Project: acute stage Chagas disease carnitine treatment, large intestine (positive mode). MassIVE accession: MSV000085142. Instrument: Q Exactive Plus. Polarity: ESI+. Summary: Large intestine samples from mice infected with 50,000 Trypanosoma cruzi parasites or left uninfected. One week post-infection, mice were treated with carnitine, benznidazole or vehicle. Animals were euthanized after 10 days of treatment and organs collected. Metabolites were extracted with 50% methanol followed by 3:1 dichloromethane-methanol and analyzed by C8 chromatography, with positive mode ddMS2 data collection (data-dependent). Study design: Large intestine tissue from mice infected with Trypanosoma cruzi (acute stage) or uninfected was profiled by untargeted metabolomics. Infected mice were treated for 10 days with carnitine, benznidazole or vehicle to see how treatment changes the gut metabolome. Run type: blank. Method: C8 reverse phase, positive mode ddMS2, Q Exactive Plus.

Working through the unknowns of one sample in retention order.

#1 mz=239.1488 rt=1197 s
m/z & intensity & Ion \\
54.0145 & 3 &  \\
55.0549 & 5 & C4H7+ \\
57.0706 & 6 & C4H9+ \\
62.9823 & 14 &  \\
64.9779 & 4 &  \\
67.0547 & 3 &  \\
71.0861 & 6 & C5H11+ \\
76.0117 & 3 &  \\
81.0702 & 14 & C6H9+ \\
89.0601 & 100 & C4H9O2+ \\
90.9770 & 24 &  \\
91.0546 & 5 & C7H7+ \\
95.0859 & 14 & C7H11+ \\
107.0859 & 3 &  \\
124.9044 & 3 &  \\
128.9526 & 3 &  \\
133.0858 & 48 & C6H13O3+ \\
174.9001 & 4 &  \\
192.9103 & 4 &  \\
239.1466 & 13 & C10H23O6+ (precursor) \\
Interpretation: [M+H]+ of C10H22O6; probably pentaethylene glycol, OCCOCCOCCOCCOCCO or a near isomer. Class: Organooxygen compounds. Confidence 0.81.
Ranked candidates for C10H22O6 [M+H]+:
- pentaethylene glycol, OCCOCCOCCOCCOCCO, p=43%
- other, p=57%

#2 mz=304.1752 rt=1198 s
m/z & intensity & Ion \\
55.0548 & 3 &  \\
58.0660 & 4 &  \\
69.0341 & 11 & C4H5O+ (*C(=O)C(=C)C) \\
70.9416 & 2 &  \\
70.9451 & 4 &  \\
81.0703 & 2 &  \\
91.0546 & 15 & C7H7+ \\
97.1014 & 3 &  \\
113.0597 & 100 & C6H9O2+ (*CCOC(=O)C(=C)C) \\
212.2376 & 3 &  \\
215.1271 & 18 & C11H19O4+ \\
Interpretation: [M+NH4]+ of C14H22O6, probably C=C(C)C(=O)OCCOCCOCCOC(=O)C(=C)C. Class: Carboxylic acids and derivatives. Confidence 0.73.
Ranked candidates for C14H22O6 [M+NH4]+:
- C=C(C)C(=O)OCCOCCOCCOC(=O)C(=C)C, p=73%
- other, p=27%

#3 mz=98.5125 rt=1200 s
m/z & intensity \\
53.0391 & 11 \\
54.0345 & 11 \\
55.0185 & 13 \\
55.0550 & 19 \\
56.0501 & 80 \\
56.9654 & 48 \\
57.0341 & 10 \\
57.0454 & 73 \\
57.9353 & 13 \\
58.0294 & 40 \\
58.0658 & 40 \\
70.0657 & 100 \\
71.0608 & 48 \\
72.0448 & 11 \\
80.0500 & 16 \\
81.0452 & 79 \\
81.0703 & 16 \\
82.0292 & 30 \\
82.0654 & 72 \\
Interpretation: No formula scored well. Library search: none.

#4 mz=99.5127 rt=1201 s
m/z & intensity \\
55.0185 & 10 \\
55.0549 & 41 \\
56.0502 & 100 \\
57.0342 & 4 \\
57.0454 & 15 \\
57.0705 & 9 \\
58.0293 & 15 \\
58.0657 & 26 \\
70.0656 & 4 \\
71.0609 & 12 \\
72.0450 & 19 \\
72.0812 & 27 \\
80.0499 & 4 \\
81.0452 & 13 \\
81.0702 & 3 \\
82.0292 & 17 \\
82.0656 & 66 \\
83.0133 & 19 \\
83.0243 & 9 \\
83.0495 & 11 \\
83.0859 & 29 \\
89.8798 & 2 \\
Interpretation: No formula scored well. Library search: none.

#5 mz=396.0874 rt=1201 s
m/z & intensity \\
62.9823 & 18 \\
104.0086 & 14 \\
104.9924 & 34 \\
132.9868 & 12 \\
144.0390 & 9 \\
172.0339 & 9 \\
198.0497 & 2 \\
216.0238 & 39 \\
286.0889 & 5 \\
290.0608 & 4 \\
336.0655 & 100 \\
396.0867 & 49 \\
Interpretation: Mass differences fit C2H4O2 to 336.0655, C6H12O6 to 216.0238. No formula scored well. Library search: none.

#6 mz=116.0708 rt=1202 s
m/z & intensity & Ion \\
70.0657 & 100 & C4H8N+ \\
74.0969 & 26 &  \\
74.9380 & 14 &  \\
92.9484 & 6 &  \\
98.0604 & 3 &  \\
98.0715 & 4 &  \\
116.0708 & 22 & C5H10NO2+ (precursor) \\
Interpretation: [M+H]+ of C5H9NO2; probably Proline, O=C(O)C1CCCN1 or a near isomer. Class: Carboxylic acids and derivatives. Confidence 0.81.
Ranked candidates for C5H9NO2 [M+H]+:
- Proline, O=C(O)C1CCCN1, p=40%
- 2-(prop-1-enylamino)acetic acid, CC=CNCC(=O)O, p=3%
- other, p=57%

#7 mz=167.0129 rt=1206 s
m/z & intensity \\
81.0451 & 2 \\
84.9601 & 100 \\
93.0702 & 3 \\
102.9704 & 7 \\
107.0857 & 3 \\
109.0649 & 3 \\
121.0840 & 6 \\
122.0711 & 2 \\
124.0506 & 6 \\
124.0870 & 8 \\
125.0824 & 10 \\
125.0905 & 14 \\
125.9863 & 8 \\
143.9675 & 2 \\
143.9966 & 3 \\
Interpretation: Reads as inorganic or metal-containing ion. Confidence 0.80.

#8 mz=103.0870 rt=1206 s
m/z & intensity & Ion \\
56.9653 & 8 &  \\
58.0657 & 3 &  \\
59.0610 & 100 & C2H7N2+ \\
60.0449 & 3 &  \\
60.0813 & 2 &  \\
61.0403 & 3 &  \\
61.0846 & 2 &  \\
85.0764 & 2 &  \\
85.0844 & 3 &  \\
86.0602 & 8 & C4H8NO+ \\
86.0967 & 3 &  \\
88.0714 & 2 &  \\
103.0885 & 2 &  \\
Interpretation: C4H11N2O+; most likely C4H10N2O as [M+H]+. No structure assigned. Confidence 0.88.

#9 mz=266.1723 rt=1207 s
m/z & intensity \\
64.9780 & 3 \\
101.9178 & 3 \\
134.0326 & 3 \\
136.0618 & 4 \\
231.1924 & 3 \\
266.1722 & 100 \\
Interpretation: Ion formula C13H25NNaO3+; adduct and structure open. Another ion of the same compound would help confirm this.

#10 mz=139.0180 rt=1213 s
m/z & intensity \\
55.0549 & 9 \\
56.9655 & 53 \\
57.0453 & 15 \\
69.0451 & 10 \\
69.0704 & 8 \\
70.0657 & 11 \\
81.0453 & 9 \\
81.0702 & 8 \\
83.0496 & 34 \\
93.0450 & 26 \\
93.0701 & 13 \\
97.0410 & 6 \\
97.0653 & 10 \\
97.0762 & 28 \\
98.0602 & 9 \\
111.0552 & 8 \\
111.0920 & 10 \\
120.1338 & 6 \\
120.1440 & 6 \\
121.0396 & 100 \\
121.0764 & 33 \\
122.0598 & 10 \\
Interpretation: No formula scored well. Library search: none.

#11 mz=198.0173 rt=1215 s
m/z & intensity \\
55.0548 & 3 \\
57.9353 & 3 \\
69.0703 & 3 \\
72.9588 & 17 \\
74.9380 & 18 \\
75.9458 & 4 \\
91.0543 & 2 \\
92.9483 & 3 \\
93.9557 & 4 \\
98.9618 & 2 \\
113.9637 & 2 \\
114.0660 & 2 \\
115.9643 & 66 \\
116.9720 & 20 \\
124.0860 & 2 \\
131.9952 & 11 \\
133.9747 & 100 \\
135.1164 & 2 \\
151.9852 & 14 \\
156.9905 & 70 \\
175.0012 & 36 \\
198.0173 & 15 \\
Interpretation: Reads as inorganic or metal-containing ion. Confidence 0.80.

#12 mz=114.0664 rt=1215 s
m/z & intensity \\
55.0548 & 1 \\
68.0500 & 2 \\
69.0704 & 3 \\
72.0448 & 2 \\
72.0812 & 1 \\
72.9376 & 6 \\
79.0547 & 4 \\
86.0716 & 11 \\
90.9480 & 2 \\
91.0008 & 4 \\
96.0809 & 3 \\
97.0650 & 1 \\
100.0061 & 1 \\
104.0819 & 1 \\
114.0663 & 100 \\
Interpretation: Tentatively Creatinine, CN1CC(=O)NC1=N or a related isomer (C4H7N3O, [M+H]+).

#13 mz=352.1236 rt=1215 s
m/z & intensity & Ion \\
60.0450 & 20 & C2H6NO+ \\
68.0500 & 9 & C4H6N+ \\
84.0445 & 9 & C4H6NO+ \\
95.0492 & 5 & C6H7O+ \\
110.0601 & 10 & C6H8NO+ \\
120.0444 & 9 & C7H6NO+ \\
121.0283 & 59 & C7H5O2+ \\
122.0596 & 9 & C7H8NO+ \\
123.0442 & 13 & C7H7O2+ \\
130.0497 & 11 & C5H8NO3+ \\
150.0546 & 13 & C8H8NO2+ \\
151.0384 & 16 & C8H7O3+ \\
154.0497 & 9 & C7H8NO3+ \\
167.0332 & 29 & C8H7O4+ \\
179.0340 & 13 & C9H7O4+ \\
196.0605 & 11 &  \\
197.0439 & 23 &  \\
215.0544 & 9 & C9H11O6+ \\
232.0812 & 11 & C9H14NO6+ \\
256.0807 & 13 & C11H14NO6+ \\
274.0911 & 100 &  \\
334.1121 & 14 &  \\
Interpretation: C13H22NO10+; most likely C13H21NO10 as [M+H]+. No structure assigned. Class: Organooxygen compounds. Confidence 0.95.
Ranked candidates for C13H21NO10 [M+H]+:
- N-Acetyl-9-O-acetylneuraminic acid, CC(=O)NC1C(O)CC(O)(C(=O)O)OC1C(O)C(O)COC(C)=O, p=28%
- CC(=O)NC1C(OC(C)=O)CC(O)(C(=O)O)OC1C(O)C(O)CO, p=12%
- 7-O-Acetyl-N-acetylneuraminic acid, CC(=O)NC1C(O)CC(O)(C(=O)O)OC1C(OC(C)=O)C(O)CO, p=7%
- CC(=O)NC1C(O)CC(OC(C)=O)(C(=O)O)OC1C(O)C(O)CO, p=4%
- CC(=O)N(C(C)=O)C1C(O)CC(O)(C(=O)O)OC1C(O)C(O)CO, p=3%
- other, p=46%

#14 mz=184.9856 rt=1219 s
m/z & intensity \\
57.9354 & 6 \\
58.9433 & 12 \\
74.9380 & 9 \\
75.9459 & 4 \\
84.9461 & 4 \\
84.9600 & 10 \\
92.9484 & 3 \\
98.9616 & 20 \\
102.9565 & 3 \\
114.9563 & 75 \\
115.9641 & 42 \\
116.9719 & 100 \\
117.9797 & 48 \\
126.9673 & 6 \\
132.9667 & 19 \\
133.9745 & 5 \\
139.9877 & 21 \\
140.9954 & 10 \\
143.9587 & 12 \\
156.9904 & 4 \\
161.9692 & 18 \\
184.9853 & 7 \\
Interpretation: Reads as inorganic or metal-containing ion. Confidence 0.80.

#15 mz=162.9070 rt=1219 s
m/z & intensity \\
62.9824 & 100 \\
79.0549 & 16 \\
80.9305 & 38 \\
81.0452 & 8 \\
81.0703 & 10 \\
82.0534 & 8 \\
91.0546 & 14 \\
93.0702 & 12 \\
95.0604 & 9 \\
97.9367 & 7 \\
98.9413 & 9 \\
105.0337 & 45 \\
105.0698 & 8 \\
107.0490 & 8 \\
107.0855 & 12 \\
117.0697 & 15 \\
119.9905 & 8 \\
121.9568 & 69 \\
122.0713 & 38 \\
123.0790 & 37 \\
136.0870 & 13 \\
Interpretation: No formula scored well. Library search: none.

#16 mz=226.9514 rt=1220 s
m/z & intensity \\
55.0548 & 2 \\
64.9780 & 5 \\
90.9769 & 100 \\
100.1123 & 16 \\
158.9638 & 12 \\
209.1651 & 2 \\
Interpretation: Reads as inorganic or metal-containing ion. Confidence 0.80.

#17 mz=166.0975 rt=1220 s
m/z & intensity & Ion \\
83.0607 & 3 &  \\
120.0808 & 27 &  \\
124.0869 & 100 & C6H10N3+ \\
125.0708 & 6 & C6H9N2O+ \\
142.9667 & 8 &  \\
166.0975 & 22 & C8H12N3O+ (precursor) \\
Interpretation: C8H12N3O+; most likely C8H11N3O as [M+H]+. No structure assigned. Class: Organonitrogen compounds. Confidence 0.87.

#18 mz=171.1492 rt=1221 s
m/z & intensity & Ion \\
55.0549 & 17 & C4H7+ \\
72.0449 & 97 & C3H6NO+ \\
83.0859 & 27 & C6H11+ \\
84.0446 & 6 & C4H6NO+ \\
88.9528 & 4 &  \\
89.0713 & 87 & C3H9N2O+ \\
111.0806 & 2 &  \\
130.0497 & 2 &  \\
171.1488 & 100 & C9H19N2O+ (precursor) \\
Interpretation: [M+H]+ of C9H18N2O; best candidate, uncertain: 3-Cyclohexyl-1,1-dimethylurea, CN(C)C(=O)NC1CCCCC1. Confidence 0.55.
Ranked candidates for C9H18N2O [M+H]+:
- 3-Cyclohexyl-1,1-dimethylurea, CN(C)C(=O)NC1CCCCC1, p=55%
- other, p=45%

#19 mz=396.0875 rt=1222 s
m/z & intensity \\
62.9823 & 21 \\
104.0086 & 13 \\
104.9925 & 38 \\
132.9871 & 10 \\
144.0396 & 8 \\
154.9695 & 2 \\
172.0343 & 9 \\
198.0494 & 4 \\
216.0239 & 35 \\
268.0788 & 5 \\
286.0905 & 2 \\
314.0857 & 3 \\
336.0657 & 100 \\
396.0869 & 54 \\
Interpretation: Mass differences fit C2H4O2 to 336.0657, C6H12O6 to 216.0239. No formula scored well. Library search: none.

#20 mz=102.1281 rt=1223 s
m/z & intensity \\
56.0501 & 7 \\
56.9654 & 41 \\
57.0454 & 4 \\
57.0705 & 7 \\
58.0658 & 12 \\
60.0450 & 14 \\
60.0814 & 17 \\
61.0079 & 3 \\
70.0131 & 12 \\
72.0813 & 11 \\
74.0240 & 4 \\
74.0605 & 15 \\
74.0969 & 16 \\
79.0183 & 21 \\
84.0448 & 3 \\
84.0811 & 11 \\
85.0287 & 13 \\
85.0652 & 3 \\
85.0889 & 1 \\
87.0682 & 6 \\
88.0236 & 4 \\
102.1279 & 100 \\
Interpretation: Mass differences fit C2H4 to 74.0969, C3H6 to 60.0814, C2H7N to 57.0705. Small ions: 74.0969 C4H12N+, 72.0813 C4H10N+. No formula scored well. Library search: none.

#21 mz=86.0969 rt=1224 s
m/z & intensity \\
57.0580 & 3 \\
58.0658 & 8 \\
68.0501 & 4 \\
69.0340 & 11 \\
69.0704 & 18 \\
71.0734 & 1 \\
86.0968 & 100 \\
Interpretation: Mass differences fit NH3 to 69.0704, C2H4 to 58.0658. No formula scored well. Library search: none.

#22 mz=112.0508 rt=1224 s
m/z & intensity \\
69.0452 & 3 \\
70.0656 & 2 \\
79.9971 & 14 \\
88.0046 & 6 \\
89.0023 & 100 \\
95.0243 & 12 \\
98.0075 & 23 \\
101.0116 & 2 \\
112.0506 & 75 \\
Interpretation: Best ion formula, uncertain: C4H6N3O+. Much of the strong signal is not assigned to this ion.
